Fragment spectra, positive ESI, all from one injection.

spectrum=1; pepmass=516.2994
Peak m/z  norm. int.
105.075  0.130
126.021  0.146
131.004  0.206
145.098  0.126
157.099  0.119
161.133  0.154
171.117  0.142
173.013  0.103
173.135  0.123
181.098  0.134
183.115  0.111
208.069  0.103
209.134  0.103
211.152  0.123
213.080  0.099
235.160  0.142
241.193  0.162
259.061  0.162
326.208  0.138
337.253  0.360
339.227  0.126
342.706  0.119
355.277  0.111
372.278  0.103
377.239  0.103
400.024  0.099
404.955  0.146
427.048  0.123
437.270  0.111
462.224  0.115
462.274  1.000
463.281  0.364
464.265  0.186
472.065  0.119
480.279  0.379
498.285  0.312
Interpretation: Ion formula C26H46NO7S+; adduct and structure open. tR 274 s.

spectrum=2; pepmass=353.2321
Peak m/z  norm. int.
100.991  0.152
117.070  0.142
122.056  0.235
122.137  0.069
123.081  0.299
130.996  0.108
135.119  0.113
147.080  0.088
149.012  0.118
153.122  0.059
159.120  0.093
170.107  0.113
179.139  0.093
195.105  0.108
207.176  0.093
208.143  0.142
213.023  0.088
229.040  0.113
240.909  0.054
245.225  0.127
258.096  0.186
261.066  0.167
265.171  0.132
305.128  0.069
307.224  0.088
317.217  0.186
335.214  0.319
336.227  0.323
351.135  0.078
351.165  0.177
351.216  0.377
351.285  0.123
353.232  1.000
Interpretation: Best ion formula, uncertain: C20H33O5+. A better scan would help confirm this. tR 293 s.

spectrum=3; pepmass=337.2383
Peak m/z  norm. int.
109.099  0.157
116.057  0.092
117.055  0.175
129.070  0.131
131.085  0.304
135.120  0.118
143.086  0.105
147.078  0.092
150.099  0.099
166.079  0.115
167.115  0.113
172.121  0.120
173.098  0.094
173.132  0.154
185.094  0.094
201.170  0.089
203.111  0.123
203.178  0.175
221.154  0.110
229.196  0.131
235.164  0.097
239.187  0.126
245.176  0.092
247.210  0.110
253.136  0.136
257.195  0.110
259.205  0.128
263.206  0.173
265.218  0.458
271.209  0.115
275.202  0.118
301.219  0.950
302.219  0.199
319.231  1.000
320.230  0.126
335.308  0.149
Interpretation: Ion formula C20H33O4+; adduct and structure open. A better scan would help confirm this. tR 294 s.

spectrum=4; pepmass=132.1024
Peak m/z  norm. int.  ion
86.096  0.904  C5H12N+ (CH2O2 lost)
87.098  0.050
88.013  0.028
90.053  0.035
98.977  0.027
112.030  0.139
113.964  0.034
114.056  0.040
132.103  1.000  C6H14NO2+ precursor
Interpretation: Likely formula C6H13NO2 ([M+H]+, ion C6H14NO2+). Likely class: Carboxylic acids and derivatives. A better scan would help confirm this. tR 309 s.
Chance of each structure for C6H13NO2 [M+H]+: Leucine, CC(C)CC(N)C(=O)O (0.41); Isoleucine, CCC(C)C(N)C(=O)O (0.08); not listed (0.51)

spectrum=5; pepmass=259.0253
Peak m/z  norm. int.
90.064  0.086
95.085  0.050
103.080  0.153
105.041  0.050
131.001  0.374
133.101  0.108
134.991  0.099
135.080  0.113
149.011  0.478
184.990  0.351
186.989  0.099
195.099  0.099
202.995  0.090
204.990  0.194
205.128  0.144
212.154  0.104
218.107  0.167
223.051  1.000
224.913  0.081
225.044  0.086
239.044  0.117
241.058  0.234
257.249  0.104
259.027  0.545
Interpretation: Likely iron adduct ion: FeC9H15O5+. A better scan would help confirm this. tR 312 s.

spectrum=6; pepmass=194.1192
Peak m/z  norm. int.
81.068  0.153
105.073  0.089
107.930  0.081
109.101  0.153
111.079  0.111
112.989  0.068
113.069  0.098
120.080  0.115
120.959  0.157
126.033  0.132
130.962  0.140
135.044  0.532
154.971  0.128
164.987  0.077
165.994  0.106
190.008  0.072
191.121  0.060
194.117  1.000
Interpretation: Best ion formula, uncertain: C11H16NO2+. A better scan would help confirm this. tR 316 s.

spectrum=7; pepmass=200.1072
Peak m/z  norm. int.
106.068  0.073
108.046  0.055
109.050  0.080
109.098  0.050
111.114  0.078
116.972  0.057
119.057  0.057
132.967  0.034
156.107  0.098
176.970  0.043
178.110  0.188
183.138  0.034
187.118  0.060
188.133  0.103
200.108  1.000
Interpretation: Ion formula C13H14NO+; adduct and structure open. A better scan would help confirm this. tR 320 s.

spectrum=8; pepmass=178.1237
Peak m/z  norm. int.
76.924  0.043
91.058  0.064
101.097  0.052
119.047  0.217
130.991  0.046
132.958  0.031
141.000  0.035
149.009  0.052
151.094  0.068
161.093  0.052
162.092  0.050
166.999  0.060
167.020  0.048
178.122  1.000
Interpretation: Best ion formula, uncertain: C11H16NO+. A better scan would help confirm this. tR 333 s.

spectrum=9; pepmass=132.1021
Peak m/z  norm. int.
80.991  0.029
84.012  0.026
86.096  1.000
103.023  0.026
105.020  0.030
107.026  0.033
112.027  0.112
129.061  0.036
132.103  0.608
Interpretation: Ion formula C6H14NO2+; adduct and structure open. A better scan would help confirm this. tR 336 s.

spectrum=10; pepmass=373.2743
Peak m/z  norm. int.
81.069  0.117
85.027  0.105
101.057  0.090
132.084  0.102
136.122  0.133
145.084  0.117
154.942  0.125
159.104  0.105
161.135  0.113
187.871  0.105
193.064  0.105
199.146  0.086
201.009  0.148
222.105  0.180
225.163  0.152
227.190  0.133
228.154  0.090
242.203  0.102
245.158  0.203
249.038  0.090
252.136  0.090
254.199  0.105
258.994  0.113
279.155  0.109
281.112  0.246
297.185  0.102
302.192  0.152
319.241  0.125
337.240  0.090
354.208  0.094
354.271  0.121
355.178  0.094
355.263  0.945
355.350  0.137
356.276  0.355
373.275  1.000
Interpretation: Ion formula C24H37O3+; adduct and structure open. Some main peaks are unassigned, so the spectrum may be mixed. tR 338 s.

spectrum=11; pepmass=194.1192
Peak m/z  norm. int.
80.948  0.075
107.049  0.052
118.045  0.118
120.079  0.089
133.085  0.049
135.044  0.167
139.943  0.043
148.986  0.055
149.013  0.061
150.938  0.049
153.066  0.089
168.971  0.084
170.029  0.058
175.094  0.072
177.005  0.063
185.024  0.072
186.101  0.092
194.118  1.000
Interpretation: Best ion formula, uncertain: C11H16NO2+. A better scan would help confirm this. tR 350 s.

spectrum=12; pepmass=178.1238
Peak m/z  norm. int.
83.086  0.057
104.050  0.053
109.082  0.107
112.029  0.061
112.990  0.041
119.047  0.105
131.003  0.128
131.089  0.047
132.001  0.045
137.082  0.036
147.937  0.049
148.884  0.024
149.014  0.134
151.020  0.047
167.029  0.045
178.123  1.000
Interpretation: Ion formula C11H16NO+; adduct and structure open. A better scan would help confirm this. tR 363 s.

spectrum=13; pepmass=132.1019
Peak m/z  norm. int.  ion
75.023  0.035
83.945  0.025
86.096  1.000  C5H12N+ (CH2O2 lost)
87.093  0.028
112.010  0.060
113.963  0.075
121.031  0.025
121.962  0.033
132.102  0.726  C6H14NO2+ precursor
Interpretation: Likely formula C6H13NO2 ([M+H]+, ion C6H14NO2+). A better scan would help confirm this. tR 372 s.
Chance of each structure for C6H13NO2 [M+H]+: Isoleucine, CCC(C)C(N)C(=O)O (0.23); Leucine, CC(C)CC(N)C(=O)O (0.05); not listed (0.72)

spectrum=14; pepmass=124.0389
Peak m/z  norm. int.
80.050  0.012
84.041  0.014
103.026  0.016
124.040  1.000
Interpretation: Likely formula C6H5NO2 ([M+H]+, ion C6H6NO2+). tR 376 s.

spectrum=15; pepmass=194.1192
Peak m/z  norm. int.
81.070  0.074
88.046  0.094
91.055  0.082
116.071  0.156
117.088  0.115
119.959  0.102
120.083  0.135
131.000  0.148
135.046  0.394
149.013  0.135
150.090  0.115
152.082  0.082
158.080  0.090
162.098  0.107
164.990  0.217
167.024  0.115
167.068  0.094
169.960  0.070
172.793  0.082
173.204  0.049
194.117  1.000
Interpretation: Ion formula C11H16NO2+; adduct and structure open. A better scan would help confirm this. Some main peaks are unassigned, so the spectrum may be mixed. tR 380 s.

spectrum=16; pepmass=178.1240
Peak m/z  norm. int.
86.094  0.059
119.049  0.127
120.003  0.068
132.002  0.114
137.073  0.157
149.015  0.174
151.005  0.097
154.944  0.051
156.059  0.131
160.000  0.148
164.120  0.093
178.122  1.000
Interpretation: Best ion formula, uncertain: C11H16NO+. A better scan would help confirm this. tR 395 s.

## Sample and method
Sample origin: Mus musculus
MS platform: maXis
Preparation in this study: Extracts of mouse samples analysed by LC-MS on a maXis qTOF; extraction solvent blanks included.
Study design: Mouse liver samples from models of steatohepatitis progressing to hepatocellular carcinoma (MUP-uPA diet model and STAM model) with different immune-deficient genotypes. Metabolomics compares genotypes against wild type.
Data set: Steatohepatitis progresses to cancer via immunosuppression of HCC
